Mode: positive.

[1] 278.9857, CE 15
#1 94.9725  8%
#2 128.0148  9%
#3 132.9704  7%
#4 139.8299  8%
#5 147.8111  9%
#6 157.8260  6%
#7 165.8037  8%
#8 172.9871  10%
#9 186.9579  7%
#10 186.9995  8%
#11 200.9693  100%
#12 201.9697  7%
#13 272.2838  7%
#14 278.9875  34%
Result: Reads as inorganic or metal-containing ion. This scan alone may not settle the call. (p = 0.78). Eluted at 5.9 min.

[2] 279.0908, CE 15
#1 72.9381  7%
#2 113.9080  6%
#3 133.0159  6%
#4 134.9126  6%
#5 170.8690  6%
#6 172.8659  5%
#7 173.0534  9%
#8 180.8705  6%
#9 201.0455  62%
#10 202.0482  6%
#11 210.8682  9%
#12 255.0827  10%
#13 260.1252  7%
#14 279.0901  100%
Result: [M+H]+ of C18H15OP, probably Triphenylphosphine oxide, O=P(c1ccccc1)(c1ccccc1)c1ccccc1. Class: Benzene and substituted derivatives. (p = 0.87). Eluted at 4.7 min.
Candidates for C18H15OP [M+H]+, with the chance of each: Triphenylphosphine oxide, O=P(c1ccccc1)(c1ccccc1)c1ccccc1, p=0.87 | none of these, p=0.13
Peaks: 279.0901 C18H16OP+ precursor | 201.0455 C12H10OP+

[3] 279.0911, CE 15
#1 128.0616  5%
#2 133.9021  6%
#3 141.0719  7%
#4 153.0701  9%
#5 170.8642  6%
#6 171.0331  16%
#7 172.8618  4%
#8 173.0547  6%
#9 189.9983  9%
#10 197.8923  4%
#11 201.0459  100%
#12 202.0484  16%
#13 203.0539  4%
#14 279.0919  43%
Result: Ion C18H16OP+, likely [M+H]+ of C18H15OP; structure open. Class: Benzene and substituted derivatives. This scan alone may not settle the call. (p = 0.93). Eluted at 3.8 min.
Candidates for C18H15OP [M+H]+, with the chance of each: Triphenylphosphine oxide, O=P(c1ccccc1)(c1ccccc1)c1ccccc1, p=0.10 | none of these, p=0.90
Peaks: 279.0919 C18H16OP+ precursor | 201.0459 C12H10OP+

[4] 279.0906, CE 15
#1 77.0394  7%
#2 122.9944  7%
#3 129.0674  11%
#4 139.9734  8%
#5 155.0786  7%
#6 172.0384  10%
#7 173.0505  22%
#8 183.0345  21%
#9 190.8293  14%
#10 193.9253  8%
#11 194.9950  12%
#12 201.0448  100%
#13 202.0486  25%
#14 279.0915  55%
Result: Tentatively Triphenylphosphine oxide, O=P(c1ccccc1)(c1ccccc1)c1ccccc1 (C18H15OP, [M+H]+). Class: Benzene and substituted derivatives. (p = 0.62). Eluted at 4.9 min.
Candidates for C18H15OP [M+H]+, with the chance of each: Triphenylphosphine oxide, O=P(c1ccccc1)(c1ccccc1)c1ccccc1, p=0.62 | none of these, p=0.38
Peaks: 279.0915 C18H16OP+ precursor | 201.0448 C12H10OP+

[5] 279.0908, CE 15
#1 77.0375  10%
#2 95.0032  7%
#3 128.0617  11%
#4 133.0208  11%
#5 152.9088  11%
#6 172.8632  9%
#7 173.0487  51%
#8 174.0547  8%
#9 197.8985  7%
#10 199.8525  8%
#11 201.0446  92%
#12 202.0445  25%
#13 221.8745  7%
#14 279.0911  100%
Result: Ion formula probably C18H16OP+. This scan alone may not settle the call. Eluted at 4.7 min.

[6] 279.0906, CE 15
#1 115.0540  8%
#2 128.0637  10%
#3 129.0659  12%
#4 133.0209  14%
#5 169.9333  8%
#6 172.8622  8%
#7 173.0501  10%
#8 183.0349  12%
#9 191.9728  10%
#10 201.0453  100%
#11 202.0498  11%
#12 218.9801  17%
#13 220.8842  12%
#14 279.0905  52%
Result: Tentatively Triphenylphosphine oxide, O=P(c1ccccc1)(c1ccccc1)c1ccccc1 (C18H15OP, [M+H]+). Class: Benzene and substituted derivatives. (p = 0.62). Eluted at 5.2 min.
Candidates for C18H15OP [M+H]+, with the chance of each: Triphenylphosphine oxide, O=P(c1ccccc1)(c1ccccc1)c1ccccc1, p=0.62 | none of these, p=0.38
Peaks: 279.0905 C18H16OP+ precursor | 201.0453 C12H10OP+

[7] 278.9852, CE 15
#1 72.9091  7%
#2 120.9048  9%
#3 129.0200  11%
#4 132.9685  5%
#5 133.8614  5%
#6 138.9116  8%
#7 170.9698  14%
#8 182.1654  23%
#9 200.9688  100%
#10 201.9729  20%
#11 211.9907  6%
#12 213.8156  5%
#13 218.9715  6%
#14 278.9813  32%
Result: Reads as inorganic or metal-containing ion. This scan alone may not settle the call. (p = 0.78). Eluted at 6.1 min.

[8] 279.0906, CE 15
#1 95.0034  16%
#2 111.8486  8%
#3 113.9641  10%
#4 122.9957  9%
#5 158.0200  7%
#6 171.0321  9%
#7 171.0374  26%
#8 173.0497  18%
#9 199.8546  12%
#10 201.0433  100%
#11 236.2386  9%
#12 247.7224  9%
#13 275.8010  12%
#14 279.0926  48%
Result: Tentatively Triphenylphosphine oxide, O=P(c1ccccc1)(c1ccccc1)c1ccccc1 (C18H15OP, [M+H]+). Class: Benzene and substituted derivatives. (p = 0.62). Eluted at 4.9 min.
Candidates for C18H15OP [M+H]+, with the chance of each: Triphenylphosphine oxide, O=P(c1ccccc1)(c1ccccc1)c1ccccc1, p=0.62 | none of these, p=0.38
Peaks: 279.0926 C18H16OP+ precursor | 201.0433 C12H10OP+

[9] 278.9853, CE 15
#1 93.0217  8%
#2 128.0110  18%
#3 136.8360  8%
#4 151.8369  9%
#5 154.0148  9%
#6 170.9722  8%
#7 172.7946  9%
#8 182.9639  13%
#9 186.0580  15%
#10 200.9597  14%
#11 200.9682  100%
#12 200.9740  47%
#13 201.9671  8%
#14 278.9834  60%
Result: Reads as inorganic or metal-containing ion. This scan alone may not settle the call. (p = 0.78). Eluted at 6.0 min.

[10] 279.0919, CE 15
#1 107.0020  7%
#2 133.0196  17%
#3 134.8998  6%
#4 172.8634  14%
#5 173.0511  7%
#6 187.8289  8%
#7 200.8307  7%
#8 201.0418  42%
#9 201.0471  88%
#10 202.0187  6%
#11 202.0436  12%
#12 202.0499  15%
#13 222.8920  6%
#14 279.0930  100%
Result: Ion C18H16OP+, likely [M+H]+ of C18H15OP; structure open. Class: Benzene and substituted derivatives. This scan alone may not settle the call. (p = 0.93). Eluted at 4.9 min.
Candidates for C18H15OP [M+H]+, with the chance of each: Triphenylphosphine oxide, O=P(c1ccccc1)(c1ccccc1)c1ccccc1, p=0.10 | none of these, p=0.90
Peaks: 279.0930 C18H16OP+ precursor | 201.0471 C12H10OP+

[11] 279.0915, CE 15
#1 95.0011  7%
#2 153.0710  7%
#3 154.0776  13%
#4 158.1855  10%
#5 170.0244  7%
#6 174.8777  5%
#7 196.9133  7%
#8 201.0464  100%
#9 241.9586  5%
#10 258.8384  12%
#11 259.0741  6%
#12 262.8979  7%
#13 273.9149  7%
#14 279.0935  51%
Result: [M+H]+ of C18H15OP, probably Triphenylphosphine oxide, O=P(c1ccccc1)(c1ccccc1)c1ccccc1. Class: Benzene and substituted derivatives. (p = 0.74). Eluted at 4.7 min.
Candidates for C18H15OP [M+H]+, with the chance of each: Triphenylphosphine oxide, O=P(c1ccccc1)(c1ccccc1)c1ccccc1, p=0.74 | none of these, p=0.26
Peaks: 279.0935 C18H16OP+ precursor | 201.0464 C12H10OP+

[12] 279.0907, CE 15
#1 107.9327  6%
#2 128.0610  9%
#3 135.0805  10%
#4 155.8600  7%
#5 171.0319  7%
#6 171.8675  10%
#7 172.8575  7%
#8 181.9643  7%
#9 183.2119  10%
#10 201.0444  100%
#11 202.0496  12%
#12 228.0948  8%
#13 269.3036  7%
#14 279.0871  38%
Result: Tentatively Triphenylphosphine oxide, O=P(c1ccccc1)(c1ccccc1)c1ccccc1 (C18H15OP, [M+H]+). Class: Benzene and substituted derivatives. (p = 0.62). Eluted at 5.2 min.
Candidates for C18H15OP [M+H]+, with the chance of each: Triphenylphosphine oxide, O=P(c1ccccc1)(c1ccccc1)c1ccccc1, p=0.62 | none of these, p=0.38
Peaks: 201.0444 C12H10OP+

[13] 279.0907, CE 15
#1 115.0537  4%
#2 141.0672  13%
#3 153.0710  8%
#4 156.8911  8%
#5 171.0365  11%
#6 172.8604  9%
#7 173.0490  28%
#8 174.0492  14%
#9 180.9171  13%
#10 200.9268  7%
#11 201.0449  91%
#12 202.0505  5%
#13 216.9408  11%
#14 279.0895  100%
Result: [M+H]+ of C18H15OP, probably Triphenylphosphine oxide, O=P(c1ccccc1)(c1ccccc1)c1ccccc1. Class: Benzene and substituted derivatives. (p = 0.87). Eluted at 5.2 min.
Candidates for C18H15OP [M+H]+, with the chance of each: Triphenylphosphine oxide, O=P(c1ccccc1)(c1ccccc1)c1ccccc1, p=0.87 | none of these, p=0.13
Peaks: 279.0895 C18H16OP+ precursor | 201.0449 C12H10OP+

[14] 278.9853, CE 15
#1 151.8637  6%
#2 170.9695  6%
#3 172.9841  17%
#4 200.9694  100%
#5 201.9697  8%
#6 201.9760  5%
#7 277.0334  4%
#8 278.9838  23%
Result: Reads as inorganic or metal-containing ion. This scan alone may not settle the call. (p = 0.78). Eluted at 6.0 min.

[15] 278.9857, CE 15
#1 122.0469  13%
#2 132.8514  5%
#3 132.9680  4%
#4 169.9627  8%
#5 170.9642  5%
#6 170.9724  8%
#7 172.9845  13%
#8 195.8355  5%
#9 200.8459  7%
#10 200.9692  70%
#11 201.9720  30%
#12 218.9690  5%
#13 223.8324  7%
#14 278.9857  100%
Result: Reads as inorganic or metal-containing ion. This scan alone may not settle the call. (p = 0.78). Eluted at 5.9 min.

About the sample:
Mass spectrometer: Waters SYNAPT G2-S
